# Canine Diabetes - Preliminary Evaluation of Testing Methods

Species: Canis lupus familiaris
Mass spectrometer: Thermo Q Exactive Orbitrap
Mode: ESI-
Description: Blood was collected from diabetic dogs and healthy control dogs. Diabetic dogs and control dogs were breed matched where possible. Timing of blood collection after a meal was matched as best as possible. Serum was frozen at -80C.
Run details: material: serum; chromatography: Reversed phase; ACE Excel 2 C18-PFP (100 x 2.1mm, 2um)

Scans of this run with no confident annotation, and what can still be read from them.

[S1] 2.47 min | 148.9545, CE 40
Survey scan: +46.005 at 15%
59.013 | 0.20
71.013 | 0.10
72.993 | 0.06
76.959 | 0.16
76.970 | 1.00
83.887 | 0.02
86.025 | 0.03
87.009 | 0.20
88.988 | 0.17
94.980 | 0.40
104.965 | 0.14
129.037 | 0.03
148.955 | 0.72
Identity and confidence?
Reads as inorganic or metal-containing ion.

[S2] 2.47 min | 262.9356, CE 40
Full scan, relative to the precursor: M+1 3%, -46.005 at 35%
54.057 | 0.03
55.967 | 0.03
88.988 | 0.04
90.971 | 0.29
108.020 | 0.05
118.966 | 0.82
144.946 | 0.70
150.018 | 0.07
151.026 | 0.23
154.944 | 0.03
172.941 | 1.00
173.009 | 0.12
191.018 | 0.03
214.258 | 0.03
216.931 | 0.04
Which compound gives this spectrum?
Reads as inorganic or metal-containing ion.

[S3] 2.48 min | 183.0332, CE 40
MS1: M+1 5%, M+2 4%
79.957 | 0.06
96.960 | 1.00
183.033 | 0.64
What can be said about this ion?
Ion C5H11O5S-, likely [M-H]- of C5H12O5S; structure open.
Peak assignments: 96.960 = HO4S- loss of C5H10O | 183.033 = C5H11O5S- precursor
Candidates for C5H12O5S [M-H]-, with the chance of each: 1-hydroxypentan-3-yl hydrogen sulfate, CCC(CCO)OS(=O)(=O)O 0.14 | 1-methoxybutan-2-yl hydrogen sulfate, CCC(COC)OS(=O)(=O)O 0.08 | 4-hydroxypentyl hydrogen sulfate, CC(O)CCCOS(=O)(=O)O 0.08 | pentoxy hydrogen sulfate, CCCCCOOS(=O)(=O)O 0.05 | other 0.65

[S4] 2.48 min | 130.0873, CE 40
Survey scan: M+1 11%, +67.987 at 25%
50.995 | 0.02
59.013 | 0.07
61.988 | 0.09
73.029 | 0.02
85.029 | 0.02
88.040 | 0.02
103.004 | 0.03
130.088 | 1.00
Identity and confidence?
The ion is C6H12NO2-.

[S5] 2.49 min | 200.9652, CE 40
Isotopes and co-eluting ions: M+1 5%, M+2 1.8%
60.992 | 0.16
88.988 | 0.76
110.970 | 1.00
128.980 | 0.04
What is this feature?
Reads as inorganic or metal-containing ion.

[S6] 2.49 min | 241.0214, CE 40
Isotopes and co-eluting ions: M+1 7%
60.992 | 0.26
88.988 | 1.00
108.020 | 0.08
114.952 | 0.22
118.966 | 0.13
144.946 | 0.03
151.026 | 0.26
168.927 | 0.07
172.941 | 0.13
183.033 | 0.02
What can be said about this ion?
Tentative composition C7H5N4O6-.
Peak assignments: 60.992 = CHO3- | 88.988 = C2HO4- | 108.020 = C4H2N3O- | 151.026 = C5H3N4O2- loss of C2H2O4

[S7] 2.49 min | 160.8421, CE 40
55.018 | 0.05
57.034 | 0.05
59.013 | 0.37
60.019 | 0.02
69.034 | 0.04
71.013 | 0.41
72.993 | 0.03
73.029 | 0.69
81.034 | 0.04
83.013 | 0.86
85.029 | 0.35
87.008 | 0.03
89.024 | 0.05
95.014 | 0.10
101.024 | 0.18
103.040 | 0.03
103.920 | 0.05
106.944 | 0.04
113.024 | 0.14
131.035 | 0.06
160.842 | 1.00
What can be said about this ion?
Reads as inorganic or metal-containing ion. This scan alone may not settle the call. The spectrum may be mixed.

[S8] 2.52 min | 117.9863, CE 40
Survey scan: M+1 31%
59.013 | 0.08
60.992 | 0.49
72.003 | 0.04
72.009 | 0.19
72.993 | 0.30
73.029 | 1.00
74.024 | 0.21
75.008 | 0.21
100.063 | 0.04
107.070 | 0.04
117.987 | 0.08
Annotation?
The ion is C3HO5-. What was isolated is the M+1 isotope of that ion.

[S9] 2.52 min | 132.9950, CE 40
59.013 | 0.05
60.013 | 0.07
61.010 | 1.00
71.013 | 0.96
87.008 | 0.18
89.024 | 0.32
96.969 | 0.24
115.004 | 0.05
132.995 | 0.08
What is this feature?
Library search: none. No confident formula. The spectrum may be mixed.

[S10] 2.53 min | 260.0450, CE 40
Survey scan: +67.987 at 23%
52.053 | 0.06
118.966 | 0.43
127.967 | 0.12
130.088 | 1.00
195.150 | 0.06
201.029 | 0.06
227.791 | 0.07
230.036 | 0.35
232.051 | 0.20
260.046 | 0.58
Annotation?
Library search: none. No confident formula. Neutral losses: CO to 232.051, CH2O to 230.036.

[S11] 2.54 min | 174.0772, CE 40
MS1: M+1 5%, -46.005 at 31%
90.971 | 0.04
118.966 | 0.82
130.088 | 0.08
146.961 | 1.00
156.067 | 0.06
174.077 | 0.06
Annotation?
The ion is C7H12NO4-. Much of the strong signal is not assigned to this ion.

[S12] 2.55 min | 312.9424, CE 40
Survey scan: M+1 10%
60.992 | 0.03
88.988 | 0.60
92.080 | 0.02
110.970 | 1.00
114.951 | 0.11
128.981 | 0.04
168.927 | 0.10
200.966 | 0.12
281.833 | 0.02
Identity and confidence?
Reads as inorganic or metal-containing ion.

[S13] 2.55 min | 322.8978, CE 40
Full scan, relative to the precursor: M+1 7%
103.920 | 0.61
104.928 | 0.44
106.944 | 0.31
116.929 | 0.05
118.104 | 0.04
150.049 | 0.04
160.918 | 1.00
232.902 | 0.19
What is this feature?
Reads as inorganic or metal-containing ion.

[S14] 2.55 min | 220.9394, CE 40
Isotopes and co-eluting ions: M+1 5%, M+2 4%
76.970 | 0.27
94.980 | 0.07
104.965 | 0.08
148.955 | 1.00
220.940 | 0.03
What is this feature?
Reads as inorganic or metal-containing ion.

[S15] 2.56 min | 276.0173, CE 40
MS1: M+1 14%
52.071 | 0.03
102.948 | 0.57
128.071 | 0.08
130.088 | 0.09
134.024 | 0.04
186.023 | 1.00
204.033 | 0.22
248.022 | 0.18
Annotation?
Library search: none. No confident formula. Neutral losses: CO to 248.022.

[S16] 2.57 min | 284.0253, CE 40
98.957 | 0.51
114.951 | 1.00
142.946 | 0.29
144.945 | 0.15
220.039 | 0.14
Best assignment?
Reads as inorganic or metal-containing ion.

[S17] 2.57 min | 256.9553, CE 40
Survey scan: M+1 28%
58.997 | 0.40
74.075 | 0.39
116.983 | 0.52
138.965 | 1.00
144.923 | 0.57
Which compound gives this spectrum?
Reads as inorganic or metal-containing ion.

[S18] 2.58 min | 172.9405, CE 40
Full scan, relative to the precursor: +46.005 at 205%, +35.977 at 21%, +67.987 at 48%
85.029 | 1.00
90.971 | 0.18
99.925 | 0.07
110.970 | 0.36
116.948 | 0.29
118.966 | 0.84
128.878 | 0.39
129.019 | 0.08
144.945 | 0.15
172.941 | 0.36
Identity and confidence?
Reads as inorganic or metal-containing ion.

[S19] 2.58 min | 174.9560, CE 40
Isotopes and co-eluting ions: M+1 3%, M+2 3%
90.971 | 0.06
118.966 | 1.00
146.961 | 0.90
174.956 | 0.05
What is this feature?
Probably not a sample metabolite as such: calcium adduct ion, CaC3H3O6-.

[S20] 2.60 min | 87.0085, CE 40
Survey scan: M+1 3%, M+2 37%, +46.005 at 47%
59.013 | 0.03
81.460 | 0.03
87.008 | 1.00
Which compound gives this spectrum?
Ion C3H3O3-, likely [M-H]- of C3H4O3; structure open. This scan alone may not settle the call.
Peak assignments: 59.013 = C2H3O2- loss of CO | 87.008 = C3H3O3- precursor
Candidates for C3H4O3 [M-H]-, with the chance of each: Pyruvic acid, CC(=O)C(=O)O 0.14 | 3-Oxopropanoic acid, O=CCC(=O)O 0.03 | 3-hydroxy-3-methyloxiran-2-one, CC1(O)OC1=O 0.03 | other 0.80

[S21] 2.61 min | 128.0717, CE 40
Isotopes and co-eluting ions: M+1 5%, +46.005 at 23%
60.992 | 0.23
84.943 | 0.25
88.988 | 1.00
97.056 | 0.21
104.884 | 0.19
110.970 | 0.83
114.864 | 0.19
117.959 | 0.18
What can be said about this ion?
Tentative composition C6H10NO2-. Much of the strong signal is not assigned to this ion.

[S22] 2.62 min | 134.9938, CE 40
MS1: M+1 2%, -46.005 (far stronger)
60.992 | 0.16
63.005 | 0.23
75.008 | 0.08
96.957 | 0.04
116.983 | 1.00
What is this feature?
Tentative composition C3H3O6-.
Peak assignments: 60.992 = CHO3- loss of C2H2O3 | 116.983 = C3HO5- loss of H2O
